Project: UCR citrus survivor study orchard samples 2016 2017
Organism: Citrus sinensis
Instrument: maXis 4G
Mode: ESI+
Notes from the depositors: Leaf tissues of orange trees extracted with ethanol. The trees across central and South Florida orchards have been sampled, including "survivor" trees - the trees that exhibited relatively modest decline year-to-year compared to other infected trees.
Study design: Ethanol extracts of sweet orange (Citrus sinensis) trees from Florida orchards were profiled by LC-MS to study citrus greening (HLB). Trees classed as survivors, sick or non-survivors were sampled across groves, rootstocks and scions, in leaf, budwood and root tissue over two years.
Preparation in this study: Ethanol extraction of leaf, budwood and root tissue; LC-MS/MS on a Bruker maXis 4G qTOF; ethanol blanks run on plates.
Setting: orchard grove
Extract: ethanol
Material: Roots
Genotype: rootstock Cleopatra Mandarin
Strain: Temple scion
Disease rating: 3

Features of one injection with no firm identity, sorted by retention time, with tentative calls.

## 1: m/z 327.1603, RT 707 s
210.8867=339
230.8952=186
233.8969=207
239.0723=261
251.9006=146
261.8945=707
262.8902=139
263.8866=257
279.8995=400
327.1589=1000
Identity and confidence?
Best ion formula, uncertain: C20H23O4+. A better scan would help confirm this. Much of the strong signal is not assigned to this ion.

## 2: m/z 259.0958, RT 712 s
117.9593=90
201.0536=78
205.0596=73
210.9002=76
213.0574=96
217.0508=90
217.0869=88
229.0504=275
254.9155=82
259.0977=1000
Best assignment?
Best ion formula, uncertain: C15H15O4+.

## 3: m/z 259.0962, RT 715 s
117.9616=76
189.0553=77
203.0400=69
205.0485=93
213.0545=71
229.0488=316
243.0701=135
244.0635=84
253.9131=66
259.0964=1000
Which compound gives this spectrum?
Composition C15H15O4+; not identified further.

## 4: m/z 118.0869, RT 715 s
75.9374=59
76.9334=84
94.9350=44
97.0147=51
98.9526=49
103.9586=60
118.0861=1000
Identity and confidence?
Best ion formula, uncertain: C5H12NO2+.

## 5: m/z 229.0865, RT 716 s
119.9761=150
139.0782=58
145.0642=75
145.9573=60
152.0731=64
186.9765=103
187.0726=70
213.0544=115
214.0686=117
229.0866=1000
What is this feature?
Composition C14H13O3+; not identified further. A better scan would help confirm this.

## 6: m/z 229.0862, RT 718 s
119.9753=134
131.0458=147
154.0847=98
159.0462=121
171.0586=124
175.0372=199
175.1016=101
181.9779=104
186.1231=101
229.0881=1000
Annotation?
Composition C14H13O3+; not identified further. A better scan would help confirm this.

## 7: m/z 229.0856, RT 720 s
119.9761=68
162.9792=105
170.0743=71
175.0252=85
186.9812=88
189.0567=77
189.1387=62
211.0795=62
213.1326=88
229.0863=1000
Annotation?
Best ion formula, uncertain: C14H13O3+.

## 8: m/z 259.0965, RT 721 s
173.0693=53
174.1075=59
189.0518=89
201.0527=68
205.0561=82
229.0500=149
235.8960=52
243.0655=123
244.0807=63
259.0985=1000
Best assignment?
Best ion formula, uncertain: C15H15O4+.

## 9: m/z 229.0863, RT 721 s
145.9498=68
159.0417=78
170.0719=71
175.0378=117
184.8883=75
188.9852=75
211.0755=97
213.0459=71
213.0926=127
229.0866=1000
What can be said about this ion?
Composition C14H13O3+; not identified further.

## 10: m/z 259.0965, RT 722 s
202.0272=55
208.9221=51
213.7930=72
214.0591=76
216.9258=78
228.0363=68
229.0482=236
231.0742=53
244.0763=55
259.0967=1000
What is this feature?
Best ion formula, uncertain: C15H15O4+.

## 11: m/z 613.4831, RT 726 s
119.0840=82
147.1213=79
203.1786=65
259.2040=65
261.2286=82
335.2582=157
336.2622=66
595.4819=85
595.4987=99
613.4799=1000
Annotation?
Composition C39H65O5+; not identified further. A better scan would help confirm this.

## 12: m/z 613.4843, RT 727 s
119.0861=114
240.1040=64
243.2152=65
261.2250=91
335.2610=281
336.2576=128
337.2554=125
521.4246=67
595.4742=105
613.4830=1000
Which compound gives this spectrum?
Composition C39H65O5+; not identified further. A better scan would help confirm this.

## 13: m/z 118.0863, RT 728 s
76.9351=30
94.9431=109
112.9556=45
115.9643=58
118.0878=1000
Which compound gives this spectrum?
Composition C5H12NO2+; not identified further.

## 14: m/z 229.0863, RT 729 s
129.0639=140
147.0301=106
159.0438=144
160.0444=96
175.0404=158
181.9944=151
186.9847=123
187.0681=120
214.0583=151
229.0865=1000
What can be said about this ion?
Ion C14H13O3+, likely [M+H]+ of C14H12O3; structure open.

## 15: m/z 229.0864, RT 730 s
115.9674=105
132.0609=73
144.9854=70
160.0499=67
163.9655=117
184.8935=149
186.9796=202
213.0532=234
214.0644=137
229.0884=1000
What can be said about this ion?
Ion C14H13O3+, likely [M+H]+ of C14H12O3; structure open.

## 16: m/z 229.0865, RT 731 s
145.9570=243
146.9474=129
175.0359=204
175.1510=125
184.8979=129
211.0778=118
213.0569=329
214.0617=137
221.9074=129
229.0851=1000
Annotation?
Ion C14H13O3+, likely [M+H]+ of C14H12O3; structure open.

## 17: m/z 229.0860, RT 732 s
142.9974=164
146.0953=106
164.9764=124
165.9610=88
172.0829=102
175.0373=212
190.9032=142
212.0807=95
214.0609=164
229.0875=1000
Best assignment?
Composition C14H13O3+; not identified further. A better scan would help confirm this.

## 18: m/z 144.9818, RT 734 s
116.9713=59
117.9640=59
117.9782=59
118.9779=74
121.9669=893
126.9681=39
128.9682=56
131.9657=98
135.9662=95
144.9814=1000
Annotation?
Best ion formula, uncertain: C2H7ClO3P+. A better scan would help confirm this.

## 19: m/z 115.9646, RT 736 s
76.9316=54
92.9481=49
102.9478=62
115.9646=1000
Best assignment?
Likely inorganic or metal-containing ion.

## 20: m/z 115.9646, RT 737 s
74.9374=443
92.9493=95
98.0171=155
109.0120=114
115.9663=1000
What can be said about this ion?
Likely inorganic or metal-containing ion. A better scan would help confirm this.

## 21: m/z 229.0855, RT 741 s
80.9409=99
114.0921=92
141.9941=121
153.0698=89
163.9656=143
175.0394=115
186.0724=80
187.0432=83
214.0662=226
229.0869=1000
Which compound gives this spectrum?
Ion C14H13O3+, likely [M+H]+ of C14H12O3; structure open.

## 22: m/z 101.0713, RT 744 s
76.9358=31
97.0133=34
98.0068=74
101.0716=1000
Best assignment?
Best ion formula, uncertain: C4H9N2O+.

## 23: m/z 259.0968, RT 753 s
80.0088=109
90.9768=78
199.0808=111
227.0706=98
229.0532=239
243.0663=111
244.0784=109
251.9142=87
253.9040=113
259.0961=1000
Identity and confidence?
Best ion formula, uncertain: C15H15O4+.

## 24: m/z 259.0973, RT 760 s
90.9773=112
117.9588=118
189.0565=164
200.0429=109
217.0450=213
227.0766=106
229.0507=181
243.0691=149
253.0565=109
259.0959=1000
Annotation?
Best ion formula, uncertain: C15H15O4+.

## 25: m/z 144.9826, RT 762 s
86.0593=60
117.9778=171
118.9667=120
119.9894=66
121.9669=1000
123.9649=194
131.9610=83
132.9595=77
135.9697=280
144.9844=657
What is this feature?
Likely inorganic or metal-containing ion.

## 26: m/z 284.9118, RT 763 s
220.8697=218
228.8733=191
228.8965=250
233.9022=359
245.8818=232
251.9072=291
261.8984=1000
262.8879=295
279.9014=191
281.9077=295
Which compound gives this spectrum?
Likely inorganic or metal-containing ion. A better scan would help confirm this.

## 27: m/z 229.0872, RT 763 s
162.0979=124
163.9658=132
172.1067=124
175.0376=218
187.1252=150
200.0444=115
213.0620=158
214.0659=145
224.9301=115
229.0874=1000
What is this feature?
Composition C14H13O3+; not identified further. A better scan would help confirm this.

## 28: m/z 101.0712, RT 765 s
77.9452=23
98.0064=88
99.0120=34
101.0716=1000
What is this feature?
Best ion formula, uncertain: C4H9N2O+. A better scan would help confirm this.

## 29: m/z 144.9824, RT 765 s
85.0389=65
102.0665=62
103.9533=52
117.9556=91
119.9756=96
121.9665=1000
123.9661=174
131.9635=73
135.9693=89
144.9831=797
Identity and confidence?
Likely inorganic or metal-containing ion.

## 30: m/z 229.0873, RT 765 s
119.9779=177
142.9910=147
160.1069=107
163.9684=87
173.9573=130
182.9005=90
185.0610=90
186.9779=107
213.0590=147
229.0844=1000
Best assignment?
Composition C14H13O3+; not identified further. A better scan would help confirm this.
